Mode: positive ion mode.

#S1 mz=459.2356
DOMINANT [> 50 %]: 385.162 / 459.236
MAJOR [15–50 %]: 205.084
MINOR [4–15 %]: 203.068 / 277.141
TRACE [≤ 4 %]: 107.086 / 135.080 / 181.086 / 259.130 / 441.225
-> Likely formula C24H36O7 ([M+Na]+, ion C24H36NaO7+). Class: Prenol lipids. Retention 7.5 min.
Peaks:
- 459.236 = C24H36NaO7+ precursor
- 441.225 = C24H34NaO6+
- 385.162 = C20H26NaO6+
- 277.141 = C14H22NaO4+
- 205.084 = C10H14NaO3+
- 203.068 = C10H12NaO3+

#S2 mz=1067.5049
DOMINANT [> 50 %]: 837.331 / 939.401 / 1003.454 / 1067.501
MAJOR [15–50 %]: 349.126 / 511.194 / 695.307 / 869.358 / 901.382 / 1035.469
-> Tentative composition C51H80NaO22+. This ion alone may not settle the call. Retention 7.3 min.

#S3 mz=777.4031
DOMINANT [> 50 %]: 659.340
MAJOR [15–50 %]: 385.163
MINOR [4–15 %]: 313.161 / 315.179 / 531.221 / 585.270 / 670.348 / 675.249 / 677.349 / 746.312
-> Tentative composition C39H62NaO14+. Retention 7.4 min.
Peaks:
- 677.349 = C34H54NaO12+
- 585.270 = C30H42NaO10+
- 531.221 = C26H36NaO10+
- 385.163 = C20H26NaO6+
- 315.179 = C14H28NaO6+
- 313.161 = C14H26NaO6+

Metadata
Organism or sample type: Penstemon hirsutus
MS platform: Orbitrap Fusion
Material: leaf
Setting: botanical garden, adult live plants
Dataset: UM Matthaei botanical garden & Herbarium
Keywords: Plant peptides
Repository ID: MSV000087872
